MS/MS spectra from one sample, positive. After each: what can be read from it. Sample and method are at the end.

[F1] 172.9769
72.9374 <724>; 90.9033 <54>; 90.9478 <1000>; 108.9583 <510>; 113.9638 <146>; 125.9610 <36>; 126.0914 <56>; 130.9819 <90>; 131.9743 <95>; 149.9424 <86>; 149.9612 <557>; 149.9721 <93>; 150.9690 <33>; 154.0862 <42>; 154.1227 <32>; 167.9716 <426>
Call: Reads as inorganic or metal-containing ion. (p = 0.80). Observed at 33 s.

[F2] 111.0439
70.9421 <46>; 70.9582 <42>; 83.0493 <648> <C5H7O+ (CO lost)>; 88.9524 <30>; 88.9685 <44>; 93.0336 <28> <C6H5O+ (H2O lost)>; 111.0441 <1000> <C6H7O2+ (precursor)>
Call: Likely formula C6H6O2 ([M+H]+, ion C6H7O2+). (p = 0.80). Observed at 34 s.
Structure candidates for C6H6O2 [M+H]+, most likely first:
- Hydroquinone, Oc1ccc(O)cc1 (0.09)
- Resorcinol, Oc1cccc(O)c1 (0.06)
- Catechol, Oc1ccccc1O (0.06)
- 5-Methylfurfural, Cc1ccc(C=O)o1 (0.04)
- something else (0.75)

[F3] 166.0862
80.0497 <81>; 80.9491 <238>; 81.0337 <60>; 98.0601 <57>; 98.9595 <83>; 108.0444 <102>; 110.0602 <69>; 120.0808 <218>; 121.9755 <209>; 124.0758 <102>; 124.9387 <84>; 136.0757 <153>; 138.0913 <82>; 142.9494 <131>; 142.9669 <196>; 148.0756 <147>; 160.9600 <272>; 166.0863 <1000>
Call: Likely formula C9H11NO2 ([M+H]+, ion C9H12NO2+). Observed at 36 s.

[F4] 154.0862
70.9421 <133>; 80.0496 <109> <C5H6N+ (C3H6O2 lost)>; 86.9732 <186>; 87.0441 <219> <C4H7O2+ (C4H5N lost)>; 88.9524 <102>; 96.0808 <169> <C6H10N+ (C2H2O2 lost)>; 98.0601 <261> <C5H8NO+ (C3H4O lost)>; 108.0444 <161> <C6H6NO+ (C2H6O lost)>; 108.0808 <370> <C7H10N+ (CH2O2 lost)>; 109.9891 <204>; 113.9636 <113>; 126.0914 <452> <C7H12NO+ (CO lost)>; 130.9630 <454>; 130.9819 <129>; 136.0757 <839> <C8H10NO+ (H2O lost)>; 148.9736 <1000>; 149.9719 <201>; 154.0863 <793> <C8H12NO2+ (precursor)>
Call: Composition C8H12NO2+; not identified further. (p = 0.99). Observed at 37 s.

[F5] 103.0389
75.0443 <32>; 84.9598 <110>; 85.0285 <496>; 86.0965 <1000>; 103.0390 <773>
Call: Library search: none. No formula scored well. Precursor loses H2O to 85.0285. Fragments with one fitting formula: 85.0285 C4H5O2+. Observed at 37 s.

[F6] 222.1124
82.0652 <61> <C5H8N+ (C7H8O3 lost)>; 91.0542 <289> <C7H7+ (C5H9NO3 lost)>; 110.0601 <74> <C6H8NO+ (C6H8O2 lost)>; 118.0413 <91> <C8H6O+•>; 119.0492 <507> <C8H7O+ (C4H9NO2 lost)>; 135.0441 <266> <C8H7O2+ (C4H9NO lost)>; 138.0549 <109> <C7H8NO2+ (C5H8O lost)>; 148.1121 <78> <C10H14N+ (C2H2O3 lost)>; 163.0390 <117> <C9H7O3+ (C3H9N lost)>; 176.0703 <54> <C10H10NO2+ (C2H6O lost)>; 176.1070 <90> <C11H14NO+ (CH2O2 lost)>; 178.1227 <344> <C11H16NO+ (CO2 lost)>; 194.1176 <95> <C11H16NO2+ (CO lost)>; 198.9689 <902>; 204.0657 <65>; 204.1021 <98> <C12H14NO2+ (H2O lost)>; 216.9797 <599>; 222.1126 <1000> <C12H16NO3+ (precursor)>
Call: Composition C12H16NO3+; not identified further. (p = 0.97). Observed at 38 s.

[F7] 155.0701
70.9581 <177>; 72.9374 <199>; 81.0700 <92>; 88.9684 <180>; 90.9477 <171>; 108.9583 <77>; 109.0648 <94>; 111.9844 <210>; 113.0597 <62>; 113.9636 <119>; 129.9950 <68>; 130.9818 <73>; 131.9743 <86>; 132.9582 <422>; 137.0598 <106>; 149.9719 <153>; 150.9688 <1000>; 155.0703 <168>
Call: Tentative composition C8H11O3+. Much of the strong signal is not assigned to this ion. Observed at 39 s.

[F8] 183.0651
81.0701 <202> <C6H9+ (C3H2O4 lost)>; 95.0492 <406> <C6H7O+ (C3H4O3 lost)>; 101.0234 <284> <C4H5O3+ (C5H6O lost)>; 109.0284 <226> <C6H5O2+ (C3H6O2 lost)>; 109.0648 <400> <C7H9O+ (C2H2O3 lost)>; 111.0441 <536> <C6H7O2+ (C3H4O2 lost)>; 113.0597 <201> <C6H9O2+ (C3H2O2 lost)>; 113.9637 <612>; 123.0441 <457> <C7H7O2+ (C2H4O2 lost)>; 131.9742 <453>; 132.9588 <427>; 137.0598 <611> <C8H9O2+ (CH2O2 lost)>; 141.0546 <544> <C7H9O3+ (C2H2O lost)>; 155.9747 <405>; 165.0547 <460> <C9H9O3+ (H2O lost)>; 173.0123 <378>; 177.9566 <205>; 183.0650 <1000> <C9H11O4+ (precursor)>
Call: Composition C9H11O4+; not identified further. (p = 0.99). Observed at 40 s.

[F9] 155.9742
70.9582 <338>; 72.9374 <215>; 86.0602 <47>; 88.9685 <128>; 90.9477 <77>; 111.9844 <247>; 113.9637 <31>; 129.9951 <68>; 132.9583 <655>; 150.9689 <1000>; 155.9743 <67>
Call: Reads as inorganic or metal-containing ion. (p = 0.80). Observed at 41 s.

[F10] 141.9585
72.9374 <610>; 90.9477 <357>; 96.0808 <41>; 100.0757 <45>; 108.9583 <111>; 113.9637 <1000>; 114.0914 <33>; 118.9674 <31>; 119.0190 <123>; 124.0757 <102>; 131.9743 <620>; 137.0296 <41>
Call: Reads as inorganic or metal-containing ion. (p = 0.80). Observed at 41 s.

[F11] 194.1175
80.0497 <165> <C5H6N+ (C6H10O2 lost)>; 86.0602 <149> <C4H8NO+ (C7H8O lost)>; 87.0442 <393> <C4H7O2+ (C7H9N lost)>; 98.0601 <541> <C5H8NO+ (C6H8O lost)>; 106.0652 <262> <C7H8N+ (C4H8O2 lost)>; 108.0444 <345> <C6H6NO+ (C5H10O lost)>; 110.0601 <110> <C6H8NO+ (C5H8O lost)>; 113.9637 <164>; 120.0808 <136> <C8H10N+ (C3H6O2 lost)>; 134.0600 <162> <C8H8NO+ (C3H8O lost)>; 135.0441 <673> <C8H7O2+ (C3H9N lost)>; 136.0757 <330> <C8H10NO+ (C3H6O lost)>; 148.0757 <582> <C9H10NO+ (C2H6O lost)>; 152.0707 <188> <C8H10NO2+ (C3H6 lost)>; 166.0864 <612> <C9H12NO2+ (C2H4 lost)>; 176.0706 <232>; 188.9247 <176>; 194.1176 <1000> <C11H16NO2+ (precursor)>
Call: Likely formula C11H15NO2 ([M+H]+, ion C11H16NO2+). (p = 0.83). Observed at 44 s.
Structure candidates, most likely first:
- isoproterenol, CC(C)NCC(O)c1ccc(O)c(O)c1 as [M+H-H2O]+ (0.05)
- 2-phenyl-2-(propylamino)acetic acid, CCCNC(C(=O)O)c1ccccc1 as [M+H]+ (0.05)
- 2-phenyl-2-(propan-2-ylamino)acetic acid, CC(C)NC(C(=O)O)c1ccccc1 as [M+H]+ (0.03)
- something else (0.87)

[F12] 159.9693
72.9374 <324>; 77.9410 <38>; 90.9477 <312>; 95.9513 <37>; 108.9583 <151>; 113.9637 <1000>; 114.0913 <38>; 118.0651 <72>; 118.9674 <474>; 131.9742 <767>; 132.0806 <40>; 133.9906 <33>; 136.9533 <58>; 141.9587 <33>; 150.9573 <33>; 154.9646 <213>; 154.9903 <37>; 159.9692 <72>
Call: Reads as inorganic or metal-containing ion. (p = 0.80). Observed at 50 s.

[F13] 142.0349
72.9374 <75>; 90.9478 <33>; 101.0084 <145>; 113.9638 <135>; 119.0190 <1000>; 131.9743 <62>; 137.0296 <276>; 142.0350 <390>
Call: Probably not a sample metabolite as such: magnesium adduct ion, MgC4H8NO3+. (p = 0.65). Observed at 53 s.

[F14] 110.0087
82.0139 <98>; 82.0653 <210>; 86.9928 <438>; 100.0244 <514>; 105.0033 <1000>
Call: Probably not a sample metabolite as such: magnesium adduct ion, MgC3H4NO2+. (p = 0.96). Observed at 53 s.

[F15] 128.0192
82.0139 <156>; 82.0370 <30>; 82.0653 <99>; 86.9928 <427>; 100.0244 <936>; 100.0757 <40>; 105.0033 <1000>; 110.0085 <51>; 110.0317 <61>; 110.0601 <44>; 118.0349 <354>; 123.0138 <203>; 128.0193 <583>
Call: Probably not a sample metabolite as such: magnesium adduct ion, MgC3H6NO3+. (p = 0.67). Observed at 54 s.

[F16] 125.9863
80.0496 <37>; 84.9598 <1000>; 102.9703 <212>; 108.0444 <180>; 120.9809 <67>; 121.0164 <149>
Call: Probably not a sample metabolite as such: calcium adduct ion, CaC3H4NO2+. (p = 0.65). Observed at 54 s.

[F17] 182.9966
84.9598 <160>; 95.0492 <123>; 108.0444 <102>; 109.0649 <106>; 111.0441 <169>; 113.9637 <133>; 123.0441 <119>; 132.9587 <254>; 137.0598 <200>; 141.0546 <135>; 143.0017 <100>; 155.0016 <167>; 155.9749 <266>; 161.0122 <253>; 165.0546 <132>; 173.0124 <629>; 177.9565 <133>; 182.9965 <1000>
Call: Probably not a sample metabolite as such: calcium adduct ion, CaC6H7O4+. This scan alone may not settle the call. (p = 0.83). Observed at 55 s.

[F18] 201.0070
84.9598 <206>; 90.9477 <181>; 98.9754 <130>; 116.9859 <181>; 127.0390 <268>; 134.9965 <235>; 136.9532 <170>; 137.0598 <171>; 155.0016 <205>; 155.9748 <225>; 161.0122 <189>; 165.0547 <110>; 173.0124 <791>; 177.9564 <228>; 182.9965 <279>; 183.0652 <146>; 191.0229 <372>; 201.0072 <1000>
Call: Reads as metal adduct ion. (p = 0.61). Observed at 55 s.

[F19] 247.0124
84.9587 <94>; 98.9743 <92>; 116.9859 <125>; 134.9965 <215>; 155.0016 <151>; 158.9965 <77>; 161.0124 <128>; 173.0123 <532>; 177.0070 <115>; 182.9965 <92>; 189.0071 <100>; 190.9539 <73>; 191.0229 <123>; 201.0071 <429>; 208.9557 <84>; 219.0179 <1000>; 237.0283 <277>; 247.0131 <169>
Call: Reads as metal adduct ion. (p = 0.62). Observed at 55 s.

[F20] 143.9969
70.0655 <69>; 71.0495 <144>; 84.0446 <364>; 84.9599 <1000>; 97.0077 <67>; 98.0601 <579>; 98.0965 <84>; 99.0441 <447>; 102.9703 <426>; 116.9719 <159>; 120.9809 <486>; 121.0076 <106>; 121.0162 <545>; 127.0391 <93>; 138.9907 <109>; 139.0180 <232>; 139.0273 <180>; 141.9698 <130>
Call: Probably not a sample metabolite as such: calcium adduct ion, CaC4H5N2Na+. This scan alone may not settle the call. (p = 0.78). Observed at 56 s.

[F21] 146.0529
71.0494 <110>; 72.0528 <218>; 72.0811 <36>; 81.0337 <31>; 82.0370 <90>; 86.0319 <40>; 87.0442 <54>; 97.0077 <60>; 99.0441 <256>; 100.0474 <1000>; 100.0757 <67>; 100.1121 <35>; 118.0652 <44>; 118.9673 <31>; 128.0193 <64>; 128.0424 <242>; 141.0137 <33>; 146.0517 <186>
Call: Composition C6H9O4+; not identified further. The selected precursor is its M+1 isotope peak. Observed at 56 s.

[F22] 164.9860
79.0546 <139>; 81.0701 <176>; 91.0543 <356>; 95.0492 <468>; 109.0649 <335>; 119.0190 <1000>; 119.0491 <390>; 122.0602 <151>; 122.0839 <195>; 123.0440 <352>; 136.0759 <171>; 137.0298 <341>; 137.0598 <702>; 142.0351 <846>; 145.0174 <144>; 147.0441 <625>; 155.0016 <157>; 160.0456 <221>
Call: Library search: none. No formula scored well. Observed at 56 s.

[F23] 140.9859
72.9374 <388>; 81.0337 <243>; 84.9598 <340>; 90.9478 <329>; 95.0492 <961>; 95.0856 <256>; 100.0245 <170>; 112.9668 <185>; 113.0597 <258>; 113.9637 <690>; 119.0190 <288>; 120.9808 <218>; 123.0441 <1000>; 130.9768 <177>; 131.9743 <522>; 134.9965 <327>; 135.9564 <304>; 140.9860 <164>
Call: Reads as inorganic or metal-containing ion. (p = 0.80). Observed at 57 s.

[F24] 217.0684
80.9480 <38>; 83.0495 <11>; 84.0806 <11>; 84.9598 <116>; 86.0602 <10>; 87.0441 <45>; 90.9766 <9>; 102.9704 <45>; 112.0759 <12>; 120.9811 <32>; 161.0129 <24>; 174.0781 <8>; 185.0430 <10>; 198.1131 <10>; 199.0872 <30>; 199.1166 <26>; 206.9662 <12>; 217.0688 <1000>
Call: Reads as inorganic or metal-containing ion. This scan alone may not settle the call. (p = 0.78). Observed at 58 s.

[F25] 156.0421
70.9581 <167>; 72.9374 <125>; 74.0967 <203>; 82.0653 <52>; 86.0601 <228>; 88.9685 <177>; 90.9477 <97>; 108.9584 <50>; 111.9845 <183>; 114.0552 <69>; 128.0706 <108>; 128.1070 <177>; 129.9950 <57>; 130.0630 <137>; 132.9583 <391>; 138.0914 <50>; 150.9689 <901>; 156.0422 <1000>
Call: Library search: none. No formula scored well. Observed at 58 s.

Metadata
Mass spectrometer: Q Exactive
Run details: method: Scherzo column, positive ESI, Q Exactive; run type: blank
Study: Tomato Endophyte Positive Mode
Repository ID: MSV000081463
